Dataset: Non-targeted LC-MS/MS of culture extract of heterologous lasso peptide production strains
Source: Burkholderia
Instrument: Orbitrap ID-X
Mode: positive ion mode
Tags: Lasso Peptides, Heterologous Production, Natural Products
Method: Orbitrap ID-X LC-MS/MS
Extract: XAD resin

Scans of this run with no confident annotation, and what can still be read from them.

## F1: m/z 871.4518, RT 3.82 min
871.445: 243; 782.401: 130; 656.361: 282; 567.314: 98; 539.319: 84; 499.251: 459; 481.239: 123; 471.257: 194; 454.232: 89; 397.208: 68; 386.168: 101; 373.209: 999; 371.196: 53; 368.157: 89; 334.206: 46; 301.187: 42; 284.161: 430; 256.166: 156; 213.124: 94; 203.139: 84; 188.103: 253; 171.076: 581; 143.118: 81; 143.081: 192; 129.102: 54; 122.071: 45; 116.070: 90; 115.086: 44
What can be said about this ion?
By mass alone: 171.076 C7H11N2O3+, 143.081 C6H11N2O2+, 129.102 C6H13N2O+, 116.070 C5H10NO2+. No formula scored well. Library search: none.

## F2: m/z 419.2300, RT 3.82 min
322.139: 305 (C15H20N3O5+ loss of C6H11N); 304.128: 60 (C15H18N3O4+); 276.133: 74 (C14H18N3O3+); 254.151: 56 (C12H20N3O3+); 223.109: 59 (C11H15N2O3+); 209.054: 115; 197.129: 230 (C10H17N2O2+); 188.071: 83 (C11H10NO2+); 169.134: 972 (C9H17N2O+); 166.087: 90 (C9H12NO2+); 138.053: 107; 120.081: 49 (C8H10N+); 72.081: 159 (C4H10N+); 70.065: 999 (C4H8N+)
Best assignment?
Likely formula C21H30N4O5 ([M+H]+, ion C21H31N4O5+).
Chance of each structure for C21H30N4O5 [M+H]+: CC(C)C(NC(=O)C1CCCN1)C(=O)NCC(=O)NC(Cc1ccccc1)C(=O)O (in silico): 8% | CC(C)C(NC(=O)C1CCCN1)C(=O)NC(Cc1ccccc1)C(=O)NCC(=O)O (in silico): 5% | none of these: 87%

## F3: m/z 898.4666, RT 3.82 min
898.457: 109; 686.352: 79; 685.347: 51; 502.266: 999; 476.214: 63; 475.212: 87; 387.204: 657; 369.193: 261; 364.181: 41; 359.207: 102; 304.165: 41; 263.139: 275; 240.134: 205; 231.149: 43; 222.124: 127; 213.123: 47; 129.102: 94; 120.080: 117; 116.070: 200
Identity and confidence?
By mass alone: 120.080 C8H10N+, 116.070 C5H10NO2+. No formula scored well. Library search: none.

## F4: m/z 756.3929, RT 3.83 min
397.210: 48; 360.194: 999 (C20H22N7+); 247.130: 86; 245.129: 509 (C14H17N2O2+); 229.119: 159; 217.134: 596 (C13H17N2O+); 213.124: 727 (C10H17N2O3+); 201.124: 78 (C9H17N2O3+); 120.081: 140 (C8H10N+); 116.071: 288 (C5H10NO2+); 86.096: 108 (C5H12N+)
Identity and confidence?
Best ion formula, uncertain: C37H54N7O10+. Class: Polypeptides.

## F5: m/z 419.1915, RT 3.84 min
419.191: 739 (C18H28N4NaO6+ precursor); 322.138: 999 (C13H21N3NaO5+ loss of C5H7NO); 304.128: 166 (C13H19N3NaO4+); 276.133: 249 (C12H19N3NaO3+); 251.137: 56 (C11H20N2NaO3+); 240.135: 42 (C11H18N3O3+); 209.054: 391 (C7H10N2NaO4+); 197.129: 74 (C10H17N2O2+); 191.043: 54 (C7H8N2NaO3+); 190.059: 123 (C7H9N3NaO2+); 169.134: 328 (C9H17N2O+); 163.051: 105 (C8H7N2O2+); 138.053: 390 (C5H9NNaO2+); 129.102: 154 (C6H13N2O+); 122.071: 46 (C6H8N3+); 120.081: 58 (C8H10N+); 118.086: 42 (C5H12NO2+); 86.097: 41 (C5H12N+); 84.081: 51 (C5H10N+); 72.081: 100 (C4H10N+); 70.065: 446 (C4H8N+)
What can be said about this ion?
Best ion formula, uncertain: C18H28N4NaO6+.

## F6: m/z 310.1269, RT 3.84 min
310.127: 777 (C13H21NNaO6+ precursor); 250.105: 658 (C11H17NNaO4+ loss of C2H4O2); 232.095: 55 (C11H15NNaO3+ loss of C2H6O3); 228.123: 999 (C11H18NO4+ loss of C2H3NaO2); 210.113: 292 (C11H16NO3+); 192.102: 199 (C11H14NO2+); 180.063: 61 (C7H11NNaO3+); 164.107: 370 (C10H14NO+); 152.068: 225 (C6H11NNaO2+); 150.092: 239 (C9H12NO+); 136.112: 47 (C9H14N+); 130.086: 150 (C6H12NO2+); 122.096: 50 (C8H12N+); 121.026: 102 (C5H6NaO2+); 113.060: 176 (C6H9O2+); 112.076: 570 (C6H10NO+); 111.081: 70 (C7H11O+); 99.044: 440 (C5H7O2+); 98.060: 678 (C5H8NO+); 85.065: 279 (C5H9O+); 81.034: 78 (C5H5O+); 71.049: 155 (C4H7O+); 70.065: 55 (C4H8N+)
What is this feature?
Likely formula C13H21NO6 ([M+Na]+, ion C13H21NNaO6+). This ion alone may not settle the call.

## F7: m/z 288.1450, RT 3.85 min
228.124: 620 (C11H18NO4+ loss of C2H4O2); 210.113: 244 (C11H16NO3+ loss of C2H6O3); 192.102: 171 (C11H14NO2+ loss of C2H8O4); 164.107: 407 (C10H14NO+); 150.092: 245 (C9H12NO+); 136.112: 76 (C9H14N+); 130.086: 196 (C6H12NO2+); 122.096: 89 (C8H12N+); 113.060: 214 (C6H9O2+); 112.076: 663 (C6H10NO+); 111.081: 99 (C7H11O+); 99.044: 579 (C5H7O2+); 98.060: 999 (C5H8NO+); 95.049: 76 (C6H7O+); 93.070: 44 (C7H9+); 86.096: 57 (C5H12N+); 85.065: 368 (C5H9O+); 84.081: 75 (C5H10N+); 81.034: 109 (C5H5O+); 72.081: 58 (C4H10N+); 71.049: 247 (C4H7O+); 70.065: 180 (C4H8N+); 69.070: 60 (C5H9+); 67.054: 50 (C5H7+)
Which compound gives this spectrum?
Likely formula C13H21NO6 ([M+H]+, ion C13H22NO6+).
Chance of each structure for C13H21NO6 [M+H]+: 3-morpholin-4-yl-4-oxo-4-(oxolan-2-ylmethoxy)butanoic acid, O=C(O)CC(C(=O)OCC1CCCO1)N1CCOCC1: 11% | CCC(CC(=O)C1OC(OC)C2OC(C)(C)OC12)=NO: 6% | COC(=O)CC(C)C(NC(=O)C1CCOC1)C(=O)OC: 4% | COC(=O)C(C)CC(NC(=O)C1CCOC1)C(=O)OC: 4% | none of these: 75%

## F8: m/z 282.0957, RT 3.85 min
282.095: 367 (C11H17NNaO6+ precursor); 222.074: 115 (C9H13NNaO4+ loss of C2H4O2); 200.092: 875 (C9H14NO4+ loss of C2H3NaO2); 182.082: 92 (C9H12NO3+); 181.047: 729 (C7H10NaO4+); 178.048: 75 (C7H9NNaO3+); 165.066: 301; 160.037: 152 (C7H7NNaO2+); 156.066: 201 (C7H10NO3+); 154.086: 999 (C8H12NO2+); 149.071: 89; 142.047: 63 (C4H9NNaO3+); 140.071: 210 (C7H10NO2+); 138.091: 268 (C8H12NO+); 136.076: 156 (C8H10NO+); 134.097: 62 (C9H12N+); 134.058: 70 (C6H9NNaO+); 126.092: 97 (C7H12NO+); 121.026: 267 (C5H6NaO2+); 119.060: 111; 112.076: 216 (C6H10NO+); 108.081: 54 (C7H10N+); 99.044: 299 (C5H7O2+); 86.096: 148 (C5H12N+); 84.044: 59 (C4H6NO+); 81.034: 272 (C5H5O+); 71.049: 94 (C4H7O+); 56.050: 65 (C3H6N+)
What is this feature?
Likely formula C11H17NO6 ([M+Na]+, ion C11H17NNaO6+). Class: Carboxylic acids and derivatives. This ion alone may not settle the call.

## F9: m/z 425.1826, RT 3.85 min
310.213: 64; 281.129: 205 (C17H17N2O2+); 276.135: 256 (C14H18N3O3+); 263.118: 58 (C17H15N2O+); 259.108: 441 (C14H15N2O3+); 229.155: 58; 213.124: 40 (C10H17N2O3+); 197.129: 186 (C10H17N2O2+); 184.080: 83; 183.077: 146 (C8H11N2O3+); 170.061: 47 (C11H8NO+); 169.134: 284 (C9H17N2O+); 166.069: 41; 165.066: 71 (C8H9N2O2+); 159.092: 153 (C10H11N2+); 152.071: 142 (C8H10NO2+); 151.059: 42; 150.055: 999 (C8H8NO2+); 144.081: 76 (C10H10N+); 132.081: 49 (C9H10N+); 130.065: 126 (C9H8N+); 122.071: 58 (C6H8N3+); 120.081: 46 (C8H10N+); 116.071: 147 (C5H10NO2+); 86.097: 84 (C5H12N+); 84.081: 63 (C5H10N+); 72.081: 202 (C4H10N+); 70.065: 376 (C4H8N+)
Identity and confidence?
Best ion formula, uncertain: C22H25N4O5+.

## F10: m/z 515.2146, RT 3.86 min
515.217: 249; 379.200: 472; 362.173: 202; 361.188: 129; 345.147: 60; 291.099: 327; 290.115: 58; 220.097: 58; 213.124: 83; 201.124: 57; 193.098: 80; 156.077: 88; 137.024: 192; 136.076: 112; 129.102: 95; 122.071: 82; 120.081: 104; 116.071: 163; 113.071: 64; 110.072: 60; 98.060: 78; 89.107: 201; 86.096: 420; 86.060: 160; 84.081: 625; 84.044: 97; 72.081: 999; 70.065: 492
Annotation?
By mass alone: 156.077 C6H10N3O2+, 136.076 C8H10NO+, 129.102 C6H13N2O+, 122.071 C6H8N3+, 120.081 C8H10N+, 116.071 C5H10NO2+, 113.071 C5H9N2O+, 110.072 C5H8N3+, 98.060 C5H8NO+, 89.107 C4H13N2+, 86.096 C5H12N+, 86.060 C4H8NO+, 84.081 C5H10N+, 84.044 C4H6NO+, 72.081 C4H10N+, 70.065 C4H8N+. Commonly read as 86.096 (leucine or isoleucine immonium), 84.081 (lysine or pipecolate immonium), 70.065 (proline immonium), though other structures fit. Tentative formulas, best first: C25H31N4O8+ 0.15. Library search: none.

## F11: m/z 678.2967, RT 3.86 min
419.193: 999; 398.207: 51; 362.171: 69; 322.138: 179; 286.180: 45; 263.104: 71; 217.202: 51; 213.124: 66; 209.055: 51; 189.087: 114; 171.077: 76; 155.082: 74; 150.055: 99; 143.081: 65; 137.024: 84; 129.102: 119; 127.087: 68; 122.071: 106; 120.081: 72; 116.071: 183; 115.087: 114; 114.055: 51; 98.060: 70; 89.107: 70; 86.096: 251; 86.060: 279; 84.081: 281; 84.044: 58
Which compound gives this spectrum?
By mass alone: 155.082 C7H11N2O2+, 143.081 C6H11N2O2+, 129.102 C6H13N2O+, 127.087 C6H11N2O+, 122.071 C6H8N3+, 120.081 C8H10N+, 116.071 C5H10NO2+, 115.087 C5H11N2O+, 114.055 C5H8NO2+, 98.060 C5H8NO+, 89.107 C4H13N2+, 86.096 C5H12N+, 86.060 C4H8NO+, 84.081 C5H10N+, 84.044 C4H6NO+. Commonly read as 86.096 (leucine or isoleucine immonium), 84.081 (lysine or pipecolate immonium), though other structures fit. No formula scored well. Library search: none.

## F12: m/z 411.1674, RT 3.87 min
281.129: 117 (C17H17N2O2+); 263.118: 48 (C17H15N2O+); 262.119: 156 (C13H16N3O3+); 245.092: 343 (C13H13N2O3+); 159.092: 76 (C10H11N2+); 152.071: 132 (C8H10NO2+); 150.055: 999 (C8H8NO2+); 144.081: 66 (C10H10N+); 130.065: 82 (C9H8N+)
What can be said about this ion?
Likely formula C21H22N4O5 ([M+H]+, ion C21H23N4O5+).
Chance of each structure for C21H22N4O5 [M+H]+: Cc1ncc(CO)c(C2NC(C(=O)NCC(=O)O)Cc3c2[nH]c2ccccc32)c1O (in silico): 10% | none of these: 90%

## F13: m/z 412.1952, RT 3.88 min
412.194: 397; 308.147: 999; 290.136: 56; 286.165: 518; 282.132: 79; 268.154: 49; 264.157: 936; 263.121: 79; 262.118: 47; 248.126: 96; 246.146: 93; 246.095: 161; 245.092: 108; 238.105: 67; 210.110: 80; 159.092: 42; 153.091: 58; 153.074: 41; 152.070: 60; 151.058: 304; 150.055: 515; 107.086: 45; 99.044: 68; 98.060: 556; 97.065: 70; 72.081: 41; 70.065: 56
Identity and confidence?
By mass alone: 152.070 C8H10NO2+, 99.044 C5H7O2+, 98.060 C5H8NO+, 97.065 C6H9O+, 70.065 C4H8N+. No formula scored well. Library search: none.

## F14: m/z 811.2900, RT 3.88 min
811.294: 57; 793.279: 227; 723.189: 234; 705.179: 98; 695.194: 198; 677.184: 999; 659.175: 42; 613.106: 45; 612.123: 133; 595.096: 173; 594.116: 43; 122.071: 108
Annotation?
Precursor loses H2O to 793.279. By mass alone: 122.071 C6H8N3+. No formula scored well. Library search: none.

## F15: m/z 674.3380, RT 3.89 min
543.240: 275 (C22H35N6O10+); 515.244: 84; 430.157: 759 (C16H24N5O9+); 413.131: 220 (C16H21N4O9+); 412.146: 81; 402.162: 193; 395.120: 111; 367.125: 85; 301.114: 599; 300.156: 161; 298.104: 89; 284.088: 164 (C11H14N3O6+); 283.104: 73 (C11H15N4O5+); 266.077: 82 (C11H12N3O5+); 245.186: 146 (C12H25N2O3+); 244.093: 999 (C9H14N3O5+); 227.066: 323 (C9H11N2O5+); 226.082: 190 (C9H12N3O4+); 209.056: 86 (C9H9N2O4+); 187.071: 141 (C7H11N2O4+); 159.076: 74 (C6H11N2O3+); 133.061: 483 (C4H9N2O3+); 129.065: 95 (C5H9N2O2+); 88.039: 152 (C3H6NO2+); 86.096: 593 (C5H12N+); 86.060: 80 (C4H8NO+); 84.081: 101 (C5H10N+); 84.044: 124 (C4H6NO+)
Which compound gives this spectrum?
Best ion formula, uncertain: C28H48N7O12+.

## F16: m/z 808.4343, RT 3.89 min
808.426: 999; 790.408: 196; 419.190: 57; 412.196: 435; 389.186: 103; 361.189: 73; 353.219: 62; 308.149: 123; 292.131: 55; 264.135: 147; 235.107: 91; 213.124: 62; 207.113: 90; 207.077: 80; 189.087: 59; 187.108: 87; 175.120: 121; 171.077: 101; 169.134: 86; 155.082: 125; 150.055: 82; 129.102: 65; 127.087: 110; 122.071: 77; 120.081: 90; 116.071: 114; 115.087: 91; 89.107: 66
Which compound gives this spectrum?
By mass alone: 171.077 C7H11N2O3+, 169.134 C9H17N2O+, 155.082 C7H11N2O2+, 129.102 C6H13N2O+, 127.087 C6H11N2O+, 122.071 C6H8N3+, 120.081 C8H10N+, 116.071 C5H10NO2+, 115.087 C5H11N2O+, 89.107 C4H13N2+. Commonly read as 120.081 (phenylalanine immonium), though other structures fit. No formula scored well. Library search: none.

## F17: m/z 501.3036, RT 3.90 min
313.188: 116 (C14H25N4O4+); 288.193: 167 (C13H26N3O4+); 280.166: 52 (C14H22N3O3+); 268.165: 48 (C13H22N3O3+); 255.098: 45; 251.103: 203; 223.108: 44 (C11H15N2O3+); 214.119: 831 (C9H16N3O3+); 197.092: 208 (C9H13N2O3+); 189.123: 101 (C8H17N2O3+); 186.124: 197 (C8H16N3O2+); 169.097: 131 (C8H13N2O2+); 166.086: 45 (C9H12NO2+); 157.097: 99 (C7H13N2O2+); 136.076: 53 (C8H10NO+); 132.102: 65 (C6H14NO2+); 129.102: 45 (C6H13N2O+); 120.081: 46 (C8H10N+); 116.070: 48 (C5H10NO2+); 86.096: 135 (C5H12N+); 84.081: 62 (C5H10N+); 74.060: 47 (C3H8NO+); 72.081: 999 (C4H10N+); 70.065: 111 (C4H8N+)
What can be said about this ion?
Best ion formula, uncertain: C22H41N6O7+. This ion alone may not settle the call.

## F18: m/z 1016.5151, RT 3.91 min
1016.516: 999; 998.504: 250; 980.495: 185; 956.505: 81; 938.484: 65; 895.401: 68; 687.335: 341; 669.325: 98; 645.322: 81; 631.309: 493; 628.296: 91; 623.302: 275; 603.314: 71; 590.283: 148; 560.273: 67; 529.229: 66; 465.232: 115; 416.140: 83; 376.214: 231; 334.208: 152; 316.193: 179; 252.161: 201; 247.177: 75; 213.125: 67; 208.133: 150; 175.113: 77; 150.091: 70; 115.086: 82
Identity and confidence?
Precursor loses H2O to 998.504, 2 H2O to 980.495. By mass alone: 150.091 C9H12NO+, 115.086 C5H11N2O+. No formula scored well. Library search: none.

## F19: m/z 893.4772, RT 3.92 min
559.250: 63; 534.292: 120; 360.192: 695; 326.208: 119; 263.139: 45 (C14H19N2O3+); 245.129: 563 (C14H17N2O2+); 217.134: 610 (C13H17N2O+); 213.124: 999 (C10H17N2O3+); 120.081: 96 (C8H10N+); 116.071: 135 (C5H10NO2+)
Annotation?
Best ion formula, uncertain: C45H65N8O11+.
